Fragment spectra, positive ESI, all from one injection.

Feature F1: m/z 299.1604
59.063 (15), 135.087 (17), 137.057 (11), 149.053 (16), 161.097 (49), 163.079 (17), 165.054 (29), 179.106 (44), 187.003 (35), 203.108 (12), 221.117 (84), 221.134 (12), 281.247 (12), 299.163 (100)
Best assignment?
Tentative composition C17H24NaO3+. This ion alone may not settle the call. It comes off at 0.9 min.
Peak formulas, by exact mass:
137.057 = C6H10NaO2+
161.097 = C11H13O+
165.054 = C9H9O3+
179.106 = C11H15O2+
203.108 = C13H15O2+ (C4H9NaO lost)
221.117 = C13H17O3+ (C4H7Na lost)
299.163 = C17H24NaO3+ (precursor)

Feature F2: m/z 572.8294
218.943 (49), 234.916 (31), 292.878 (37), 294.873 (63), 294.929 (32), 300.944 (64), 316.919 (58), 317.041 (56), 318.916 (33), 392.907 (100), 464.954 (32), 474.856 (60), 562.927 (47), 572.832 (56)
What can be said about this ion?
Reads as inorganic or metal-containing ion. It comes off at 0.5 min.

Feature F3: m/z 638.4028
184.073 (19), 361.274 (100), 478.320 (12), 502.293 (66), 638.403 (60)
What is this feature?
Tentative formulas, best first: C31H61NO10P+, score 0.28. It comes off at 1.3 min.

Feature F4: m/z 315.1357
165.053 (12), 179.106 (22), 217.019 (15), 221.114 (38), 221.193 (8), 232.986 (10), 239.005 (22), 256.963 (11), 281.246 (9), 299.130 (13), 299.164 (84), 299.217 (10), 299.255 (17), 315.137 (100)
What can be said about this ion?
Tentative composition C17H24KO3+. This ion alone may not settle the call. Some main peaks are unassigned, so the spectrum may be mixed. It comes off at 0.9 min.

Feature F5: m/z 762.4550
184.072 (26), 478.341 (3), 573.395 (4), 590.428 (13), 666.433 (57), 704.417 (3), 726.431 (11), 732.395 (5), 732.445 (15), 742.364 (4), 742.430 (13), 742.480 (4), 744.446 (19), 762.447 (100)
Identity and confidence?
Neutral losses: H2O to 744.446, CH2O to 732.445. It comes off at 1.4 min.

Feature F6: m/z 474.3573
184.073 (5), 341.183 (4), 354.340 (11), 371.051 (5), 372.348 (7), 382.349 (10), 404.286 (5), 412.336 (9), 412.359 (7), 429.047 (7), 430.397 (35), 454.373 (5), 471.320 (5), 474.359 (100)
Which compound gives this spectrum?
No confident match or formula. It comes off at 1.4 min.

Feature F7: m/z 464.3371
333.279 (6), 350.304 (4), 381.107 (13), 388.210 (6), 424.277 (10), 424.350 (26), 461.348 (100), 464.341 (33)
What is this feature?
Tentative composition C27H46NO5+. A better scan would help confirm this. Some main peaks are unassigned, so the spectrum may be mixed. It comes off at 1.0 min.

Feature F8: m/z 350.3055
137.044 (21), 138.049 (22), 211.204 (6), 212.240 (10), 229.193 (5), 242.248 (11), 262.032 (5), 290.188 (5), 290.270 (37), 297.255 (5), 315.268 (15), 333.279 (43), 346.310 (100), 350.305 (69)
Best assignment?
The ion is C22H40NO2+. Some main peaks are unassigned, so the spectrum may be mixed. It comes off at 0.8 min.

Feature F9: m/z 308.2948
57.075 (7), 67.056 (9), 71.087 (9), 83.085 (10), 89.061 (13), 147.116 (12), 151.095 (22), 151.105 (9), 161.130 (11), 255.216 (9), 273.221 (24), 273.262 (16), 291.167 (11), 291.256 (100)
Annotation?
Tentative composition C20H38NO+. It comes off at 1.3 min.

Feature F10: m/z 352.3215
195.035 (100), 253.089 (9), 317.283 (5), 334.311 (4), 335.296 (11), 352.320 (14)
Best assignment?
The ion is C22H42NO2+. A better scan would help confirm this. Some main peaks are unassigned, so the spectrum may be mixed. It comes off at 0.8 min.

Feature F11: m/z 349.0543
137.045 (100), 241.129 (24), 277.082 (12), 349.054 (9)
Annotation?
Tentatively Inosine-5'-monophosphate, O=c1nc[nH]c2c1ncn2C1OC(COP(=O)(O)O)C(O)C1O or a related isomer (C10H13N4O8P, [M+H]+). It comes off at 0.5 min.
Structure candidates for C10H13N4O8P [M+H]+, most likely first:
Inosine-5'-monophosphate, O=c1nc[nH]c2c1ncn2C1OC(COP(=O)(O)O)C(O)C1O (33%)
Inosine 2'-phosphate, O=c1nc[nH]c2c1ncn2C1OC(CO)C(O)C1OP(=O)(O)O (22%)
O=P(O)(O)OCC1OC(n2cnc3nc(O)ncc32)C(O)C1O (5%)
other (40%)
Peak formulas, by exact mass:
137.045 = C5H5N4O+
349.054 = C10H14N4O8P+ (precursor)

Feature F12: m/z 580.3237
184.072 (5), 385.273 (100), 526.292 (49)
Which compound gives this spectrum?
A weak lead: PE 22:2;O2, C27H50NO10P, [M+H]+. It comes off at 1.2 min.
Peak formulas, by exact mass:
526.292 = C27H45NO7P+ (3 H2O lost)

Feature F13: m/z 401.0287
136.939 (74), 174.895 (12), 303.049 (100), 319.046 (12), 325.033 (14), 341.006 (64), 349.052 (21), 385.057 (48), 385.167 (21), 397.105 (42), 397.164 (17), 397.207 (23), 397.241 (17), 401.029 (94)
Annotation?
Neutral losses: C2H4O2 to 341.006. It comes off at 0.5 min.

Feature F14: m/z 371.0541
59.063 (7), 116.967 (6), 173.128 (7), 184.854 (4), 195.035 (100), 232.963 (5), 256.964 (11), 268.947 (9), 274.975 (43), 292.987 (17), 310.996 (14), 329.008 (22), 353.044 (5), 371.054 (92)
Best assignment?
Tentative formulas, best first: C14H15N2O8S+, score 0.71. The first would be C14H14N2O8S as [M+H]+. If C14H15N2O8S+: fragment formulas: 353.044 C14H13N2O7S+, 329.008 C11H9N2O8S+, 310.996 C11H7N2O7S+. Neutral losses: C3H6 to 329.008. It comes off at 0.1 min.

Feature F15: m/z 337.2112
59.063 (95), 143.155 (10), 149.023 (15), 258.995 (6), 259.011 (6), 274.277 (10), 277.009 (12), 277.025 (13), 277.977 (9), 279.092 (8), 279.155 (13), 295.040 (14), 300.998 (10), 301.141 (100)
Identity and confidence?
Reads as metal adduct ion. It comes off at 1.2 min.

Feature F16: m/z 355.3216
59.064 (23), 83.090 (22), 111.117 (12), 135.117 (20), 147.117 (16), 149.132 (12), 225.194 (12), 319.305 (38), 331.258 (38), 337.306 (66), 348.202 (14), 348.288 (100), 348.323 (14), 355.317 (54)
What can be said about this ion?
Fragments with one fitting formula: 149.132 C11H17+, 147.117 C11H15+, 135.117 C10H15+, 111.117 C8H15+. It comes off at 1.2 min.

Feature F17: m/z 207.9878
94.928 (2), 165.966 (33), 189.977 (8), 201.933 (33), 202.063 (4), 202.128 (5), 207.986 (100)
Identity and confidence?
Reads as inorganic or metal-containing ion. It comes off at 0.4 min.

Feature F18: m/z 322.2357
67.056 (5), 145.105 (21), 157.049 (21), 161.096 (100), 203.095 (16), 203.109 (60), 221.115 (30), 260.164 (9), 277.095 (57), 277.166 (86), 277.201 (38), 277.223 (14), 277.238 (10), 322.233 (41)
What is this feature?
Tentative composition C17H33NNaO3+. It comes off at 1.0 min.

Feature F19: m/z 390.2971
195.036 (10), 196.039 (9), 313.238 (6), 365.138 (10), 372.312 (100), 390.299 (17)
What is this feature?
Tentative composition C22H41NNaO3+. This ion alone may not settle the call. Some main peaks are unassigned, so the spectrum may be mixed. It comes off at 1.0 min.

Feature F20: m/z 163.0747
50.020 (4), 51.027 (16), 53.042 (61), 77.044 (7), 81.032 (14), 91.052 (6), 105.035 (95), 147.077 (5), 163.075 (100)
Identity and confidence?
Tentative composition C10H11O2+. Possibly formed in the source. It comes off at 0.9 min.

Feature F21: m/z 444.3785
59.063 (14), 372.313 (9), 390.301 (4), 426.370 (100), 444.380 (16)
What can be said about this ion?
Tentative formulas, best first: C24H50N3O4+, score 0.83. The first would be C24H49N3O4 as [M+H]+. Neutral losses: H2O to 426.370. It comes off at 1.0 min.

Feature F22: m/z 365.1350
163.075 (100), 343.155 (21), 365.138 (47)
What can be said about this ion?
Tentatively Di(propylene glycol) dibenzoate, CC(COCC(C)OC(=O)c1ccccc1)OC(=O)c1ccccc1 or a related isomer (C20H22O5, [M+Na]+). This ion alone may not settle the call. It comes off at 1.0 min.
Peak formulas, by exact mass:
163.075 = C10H11O2+
365.138 = C20H22NaO5+ (precursor)

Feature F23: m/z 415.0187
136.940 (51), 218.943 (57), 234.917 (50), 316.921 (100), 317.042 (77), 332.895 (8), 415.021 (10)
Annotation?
Reads as inorganic or metal-containing ion. It comes off at 0.5 min.

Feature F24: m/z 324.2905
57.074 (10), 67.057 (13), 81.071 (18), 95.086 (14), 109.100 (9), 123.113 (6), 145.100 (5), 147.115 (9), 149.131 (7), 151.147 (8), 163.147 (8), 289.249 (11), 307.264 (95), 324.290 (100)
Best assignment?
Tentative composition C20H38NO2+. A better scan would help confirm this. It comes off at 1.4 min.
Peak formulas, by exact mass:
81.071 = C6H9+
95.086 = C7H11+
151.147 = C11H19+
163.147 = C12H19+
307.264 = C20H35O2+ (NH3 lost)
324.290 = C20H38NO2+ (precursor)

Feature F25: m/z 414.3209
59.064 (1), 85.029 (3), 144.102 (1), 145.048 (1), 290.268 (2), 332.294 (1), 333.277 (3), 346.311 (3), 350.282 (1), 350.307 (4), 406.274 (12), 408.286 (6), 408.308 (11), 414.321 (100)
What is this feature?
Fragments with one fitting formula: 144.102 C7H14NO2+, 85.029 C4H5O2+. It comes off at 0.9 min.

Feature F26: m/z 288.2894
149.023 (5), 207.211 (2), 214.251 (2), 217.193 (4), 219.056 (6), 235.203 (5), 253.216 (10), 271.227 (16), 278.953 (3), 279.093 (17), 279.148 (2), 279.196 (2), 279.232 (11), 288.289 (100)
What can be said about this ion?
Tentative composition C17H38NO2+. It comes off at 0.8 min.

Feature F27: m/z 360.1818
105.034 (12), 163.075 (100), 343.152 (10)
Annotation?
Tentatively Di(propylene glycol) dibenzoate, CC(COCC(C)OC(=O)c1ccccc1)OC(=O)c1ccccc1 or a related isomer (C20H22O5, [M+NH4]+). It comes off at 1.0 min.
Structure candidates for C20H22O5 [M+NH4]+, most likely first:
Di(propylene glycol) dibenzoate, CC(COCC(C)OC(=O)c1ccccc1)OC(=O)c1ccccc1 (40%)
3-(3-benzoyloxypropoxy)propyl benzoate, O=C(OCCCOCCCOC(=O)c1ccccc1)c1ccccc1 (8%)
2-(2-benzoyloxypropoxy)propyl benzoate, CC(COC(=O)c1ccccc1)OCC(C)OC(=O)c1ccccc1 (4%)
2-(1-benzoyloxypropan-2-yloxy)propyl benzoate, CC(COC(=O)c1ccccc1)OC(C)COC(=O)c1ccccc1 (3%)
other (45%)
Peak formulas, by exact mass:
105.034 = C7H5O+
163.075 = C10H11O2+
343.152 = C20H23O5+ (NH3 lost)

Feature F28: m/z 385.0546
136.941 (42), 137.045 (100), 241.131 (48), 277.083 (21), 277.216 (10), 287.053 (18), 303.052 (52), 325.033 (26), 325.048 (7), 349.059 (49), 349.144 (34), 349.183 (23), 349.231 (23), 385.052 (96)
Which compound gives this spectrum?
Neutral losses: C2H4O2 to 325.033. It comes off at 0.5 min.

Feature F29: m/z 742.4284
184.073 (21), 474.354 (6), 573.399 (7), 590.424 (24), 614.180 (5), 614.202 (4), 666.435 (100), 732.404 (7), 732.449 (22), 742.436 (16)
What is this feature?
Tentative formulas, best first: C38H65NO11P+, score 0.08. It comes off at 1.4 min.

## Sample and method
Sample origin: Rattus norvegicus
Study design: Rats received bilateral rotator cuff tears of the supraspinatus muscle. Muscle lipidomes were profiled at 0, 10, 30 and 60 days after surgery to follow changes over time.
Preparation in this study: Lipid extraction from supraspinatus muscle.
Material: supraspinatus muscle
Time: 30 days after surgery
Setting: left shoulder
Health: rotator cuff tear
Study: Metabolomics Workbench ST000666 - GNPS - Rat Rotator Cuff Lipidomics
